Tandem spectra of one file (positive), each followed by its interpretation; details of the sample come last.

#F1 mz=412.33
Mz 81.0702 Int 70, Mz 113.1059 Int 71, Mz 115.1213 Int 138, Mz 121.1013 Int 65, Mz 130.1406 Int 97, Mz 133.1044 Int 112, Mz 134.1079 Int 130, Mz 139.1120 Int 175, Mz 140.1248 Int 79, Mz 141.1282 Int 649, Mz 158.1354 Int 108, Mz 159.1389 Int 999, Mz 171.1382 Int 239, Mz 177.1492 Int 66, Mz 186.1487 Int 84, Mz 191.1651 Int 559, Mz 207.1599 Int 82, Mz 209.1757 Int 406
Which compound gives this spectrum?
Fragments with one fitting formula: 171.1382 C10H19O2+, 139.1120 C9H15O+, 121.1013 C9H13+, 81.0702 C6H9+. tR 653 s.

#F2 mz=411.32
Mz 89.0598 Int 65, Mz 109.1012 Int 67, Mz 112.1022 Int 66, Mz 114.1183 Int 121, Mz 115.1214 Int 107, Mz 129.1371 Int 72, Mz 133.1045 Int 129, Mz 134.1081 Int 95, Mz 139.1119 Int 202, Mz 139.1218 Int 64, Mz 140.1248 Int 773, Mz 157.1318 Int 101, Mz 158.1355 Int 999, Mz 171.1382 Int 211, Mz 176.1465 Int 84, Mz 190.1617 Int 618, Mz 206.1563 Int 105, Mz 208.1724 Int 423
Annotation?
Fragments with one fitting formula: 171.1382 C10H19O2+, 139.1119 C9H15O+, 109.1012 C8H13+, 89.0598 C4H9O2+. tR 653 s.

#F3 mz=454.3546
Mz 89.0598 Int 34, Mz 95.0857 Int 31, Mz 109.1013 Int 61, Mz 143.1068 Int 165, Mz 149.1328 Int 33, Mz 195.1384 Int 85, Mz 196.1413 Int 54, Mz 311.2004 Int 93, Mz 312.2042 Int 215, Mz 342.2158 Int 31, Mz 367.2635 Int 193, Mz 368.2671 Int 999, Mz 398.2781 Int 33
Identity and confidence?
Fragments with one fitting formula: 143.1068 C8H15O2+, 109.1013 C8H13+. tR 681 s.

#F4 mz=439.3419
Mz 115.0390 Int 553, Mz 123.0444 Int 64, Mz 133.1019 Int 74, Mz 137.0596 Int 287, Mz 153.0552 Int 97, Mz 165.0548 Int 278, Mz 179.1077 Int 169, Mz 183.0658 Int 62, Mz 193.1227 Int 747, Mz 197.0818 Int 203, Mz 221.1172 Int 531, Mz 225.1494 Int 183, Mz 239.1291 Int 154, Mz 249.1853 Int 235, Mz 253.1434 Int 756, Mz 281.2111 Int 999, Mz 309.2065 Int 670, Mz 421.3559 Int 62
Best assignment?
Fragments with one fitting formula: 153.0552 C8H9O3+, 133.1019 C10H13+, 123.0444 C7H7O2+, 115.0390 C5H7O3+. tR 691 s.

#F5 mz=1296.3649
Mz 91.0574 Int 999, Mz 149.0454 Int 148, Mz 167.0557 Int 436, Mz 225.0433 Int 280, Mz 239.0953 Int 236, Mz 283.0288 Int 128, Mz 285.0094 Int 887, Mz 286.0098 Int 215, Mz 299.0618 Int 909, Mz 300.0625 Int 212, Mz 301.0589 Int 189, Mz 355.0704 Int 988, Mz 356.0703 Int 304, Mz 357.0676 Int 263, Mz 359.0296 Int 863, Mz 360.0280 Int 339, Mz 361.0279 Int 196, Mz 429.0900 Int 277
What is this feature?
Likely siloxane background ion. Confidence 0.95. tR 727 s.

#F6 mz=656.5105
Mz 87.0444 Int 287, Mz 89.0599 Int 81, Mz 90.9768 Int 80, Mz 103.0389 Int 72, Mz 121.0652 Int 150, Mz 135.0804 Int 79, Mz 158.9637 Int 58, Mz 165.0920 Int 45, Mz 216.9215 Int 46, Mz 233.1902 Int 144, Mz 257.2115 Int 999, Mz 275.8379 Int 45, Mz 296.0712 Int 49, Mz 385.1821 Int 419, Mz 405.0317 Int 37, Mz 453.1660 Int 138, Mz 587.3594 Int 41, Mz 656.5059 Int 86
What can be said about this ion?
Fragments with one fitting formula: 135.0804 C9H11O+, 121.0652 C8H9O+, 103.0389 C4H7O3+, 89.0599 C4H9O2+, 87.0444 C4H7O2+. tR 748 s.

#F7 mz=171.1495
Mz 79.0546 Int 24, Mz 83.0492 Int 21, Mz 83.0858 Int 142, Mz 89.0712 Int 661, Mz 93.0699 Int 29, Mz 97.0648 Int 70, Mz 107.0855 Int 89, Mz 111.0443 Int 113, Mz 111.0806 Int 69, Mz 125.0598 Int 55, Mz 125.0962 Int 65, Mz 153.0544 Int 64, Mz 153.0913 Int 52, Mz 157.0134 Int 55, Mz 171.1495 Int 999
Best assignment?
Fragments with one fitting formula: 125.0962 C8H13O+, 111.0806 C7H11O+, 97.0648 C6H9O+, 89.0712 C3H9N2O+, 83.0858 C6H11+. tR 900 s.

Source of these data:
Source given for the study: environmental samples
Instrument: Q Exactive
Preparation in this study: Water samples extracted by solid-phase extraction (PPL), analyzed by LC-MS/MS on a Q Exactive, positive-mode data-dependent acquisition.
This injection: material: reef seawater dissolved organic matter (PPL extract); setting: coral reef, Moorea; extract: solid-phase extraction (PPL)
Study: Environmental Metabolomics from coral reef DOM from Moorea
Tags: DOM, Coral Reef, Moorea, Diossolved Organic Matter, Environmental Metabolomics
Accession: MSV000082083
